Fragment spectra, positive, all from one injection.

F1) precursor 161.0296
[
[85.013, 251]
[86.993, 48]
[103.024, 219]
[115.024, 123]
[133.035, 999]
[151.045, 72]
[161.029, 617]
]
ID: Reads as magnesium adduct ion (MgC4H9O5+). (p = 0.59). Elutes at 0.3 min.

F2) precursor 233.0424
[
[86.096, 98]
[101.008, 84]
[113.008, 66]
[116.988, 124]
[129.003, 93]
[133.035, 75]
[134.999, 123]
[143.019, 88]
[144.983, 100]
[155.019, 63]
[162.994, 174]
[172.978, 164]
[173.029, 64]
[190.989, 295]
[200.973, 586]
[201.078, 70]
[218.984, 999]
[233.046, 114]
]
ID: Tentative composition C7H14KO6+. This ion alone may not settle the call. Some main peaks are unassigned, so the spectrum may be mixed. Elutes at 0.3 min.

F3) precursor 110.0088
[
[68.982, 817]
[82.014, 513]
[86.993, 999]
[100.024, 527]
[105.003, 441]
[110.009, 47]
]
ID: Reads as magnesium adduct ion (MgC3H4NO2+). (p = 0.97). Elutes at 0.3 min.

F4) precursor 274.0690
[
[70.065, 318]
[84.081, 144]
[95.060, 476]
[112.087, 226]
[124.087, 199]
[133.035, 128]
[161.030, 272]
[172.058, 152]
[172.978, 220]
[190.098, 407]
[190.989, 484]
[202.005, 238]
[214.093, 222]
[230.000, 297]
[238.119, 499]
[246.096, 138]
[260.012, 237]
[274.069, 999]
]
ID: Small ions: 124.087 C6H10N3+, 112.087 C5H10N3+, 95.060 C5H7N2+, 84.081 C5H10N+, 70.065 C4H8N+. Possible markers: 84.081 (lysine or pipecolate immonium), 70.065 (proline immonium). Elutes at 0.3 min.

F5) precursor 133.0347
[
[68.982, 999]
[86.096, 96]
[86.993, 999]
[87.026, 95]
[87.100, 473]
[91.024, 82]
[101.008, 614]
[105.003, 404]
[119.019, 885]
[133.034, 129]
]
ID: Reads as magnesium adduct ion (MgC3H9O4+). (p = 0.97). Elutes at 0.3 min.

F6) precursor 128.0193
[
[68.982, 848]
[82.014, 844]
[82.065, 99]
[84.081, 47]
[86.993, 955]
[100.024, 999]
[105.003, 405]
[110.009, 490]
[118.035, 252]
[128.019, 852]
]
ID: Reads as magnesium adduct ion (MgC3H6NO3+). (p = 0.69). Elutes at 0.3 min.

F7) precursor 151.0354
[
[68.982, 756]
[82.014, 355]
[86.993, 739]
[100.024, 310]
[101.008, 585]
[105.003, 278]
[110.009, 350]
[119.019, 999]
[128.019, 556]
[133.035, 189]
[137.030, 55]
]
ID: Reads as magnesium adduct ion (MgC5H7N2O2+). (p = 0.51). Elutes at 0.3 min.

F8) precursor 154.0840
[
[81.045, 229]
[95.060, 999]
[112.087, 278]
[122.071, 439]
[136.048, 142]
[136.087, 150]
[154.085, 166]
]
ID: Tentative composition C6H13NNaO2+. This ion alone may not settle the call. Elutes at 0.3 min.

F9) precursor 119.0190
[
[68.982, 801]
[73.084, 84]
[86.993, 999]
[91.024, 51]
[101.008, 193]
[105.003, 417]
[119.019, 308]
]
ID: Reads as magnesium adduct ion (MgC2H7O4+). (p = 0.95). Elutes at 0.3 min.

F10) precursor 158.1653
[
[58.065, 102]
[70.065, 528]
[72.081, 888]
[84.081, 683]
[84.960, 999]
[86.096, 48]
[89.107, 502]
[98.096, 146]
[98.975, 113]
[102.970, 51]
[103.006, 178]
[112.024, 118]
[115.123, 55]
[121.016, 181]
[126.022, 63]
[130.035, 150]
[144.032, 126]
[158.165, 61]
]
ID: Ion C8H20N3+, likely [M+H]+ of C8H19N3; structure open. Class: Organonitrogen compounds. (p = 0.78). Elutes at 0.3 min.
Structure candidates for C8H19N3 [M+H]+, most likely first: NCC=CCNCCCCN (in silico): 12%; N'-[3-(aziridin-1-yl)propyl]propane-1,3-diamine, NCCCNCCCN1CC1: 4%; not listed: 84%
Peak formulas, by exact mass: 58.065 C3H8N+; 70.065 C4H8N+ loss of C4H12N2; 72.081 C4H10N+ loss of C4H10N2; 84.081 C5H10N+ loss of C3H10N2; 86.096 C5H12N+ loss of C3H8N2; 89.107 C4H13N2+ loss of C4H7N; 98.096 C6H12N+ loss of C2H8N2; 115.123 C6H15N2+ loss of C2H5N; 158.165 precursor

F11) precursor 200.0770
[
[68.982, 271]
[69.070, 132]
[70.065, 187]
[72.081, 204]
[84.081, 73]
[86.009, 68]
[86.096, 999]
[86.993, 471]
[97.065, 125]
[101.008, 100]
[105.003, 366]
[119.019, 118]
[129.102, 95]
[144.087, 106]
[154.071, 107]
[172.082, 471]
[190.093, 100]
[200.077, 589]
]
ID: Mass differences fit CO to 172.082, CH2O2 to 154.071. Small ions: 129.102 C6H13N2O+. Elutes at 0.3 min.

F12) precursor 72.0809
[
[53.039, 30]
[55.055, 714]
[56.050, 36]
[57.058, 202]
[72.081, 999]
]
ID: Ion formula C4H10N+; adduct and structure open. Possibly formed in the source. (p = 1.00). Elutes at 0.3 min.
Peak formulas, by exact mass: 55.055 C4H7+ loss of NH3; 56.050 C3H6N+ loss of CH4; 72.081 precursor

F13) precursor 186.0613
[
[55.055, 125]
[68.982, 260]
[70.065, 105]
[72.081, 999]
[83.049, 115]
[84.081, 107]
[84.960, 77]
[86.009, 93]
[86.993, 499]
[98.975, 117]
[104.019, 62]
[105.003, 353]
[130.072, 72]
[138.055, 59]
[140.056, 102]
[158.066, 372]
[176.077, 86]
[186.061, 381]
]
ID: Mass differences fit CO to 158.066, CH2O2 to 140.056. Elutes at 0.3 min.

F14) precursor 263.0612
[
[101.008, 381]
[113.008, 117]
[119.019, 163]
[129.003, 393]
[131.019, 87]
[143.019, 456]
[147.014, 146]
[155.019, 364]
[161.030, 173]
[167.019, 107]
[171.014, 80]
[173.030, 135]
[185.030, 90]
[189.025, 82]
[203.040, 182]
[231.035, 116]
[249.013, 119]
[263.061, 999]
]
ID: Mass differences fit CH4O to 231.035, C2H4O2 to 203.040, C5H8O4 to 131.019, C6H10O5 to 101.008. Elutes at 0.3 min.

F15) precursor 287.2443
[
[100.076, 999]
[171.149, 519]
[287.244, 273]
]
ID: Likely N1,N12-Diacetylspermine, CC(=O)NCCCNCCCCNCCCNC(C)=O (C14H30N4O2, [M+H]+). Class: Carboximidic acids and derivatives. (p = 0.72). Elutes at 0.3 min.
Structure candidates for C14H30N4O2 [M+H]+, most likely first: N1,N12-Diacetylspermine, CC(=O)NCCCNCCCCNCCCNC(C)=O: 72%; not listed: 28%
Peak formulas, by exact mass: 100.076 C5H10NO+ (piece *CCCNC(C)=O); 171.149 C9H19N2O+ (piece *CCCCNCCCNC(C)=O); 287.244 precursor

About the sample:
Sample origin: Mus musculus
Mass spectrometer: Q Exactive
Treatment: Trypanosoma cruzi infection
Time: 12 days post infection
Method: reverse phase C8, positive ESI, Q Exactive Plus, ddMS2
Material: colon contents
Study: Mice GIMap Large-Intestine Positive
Accession: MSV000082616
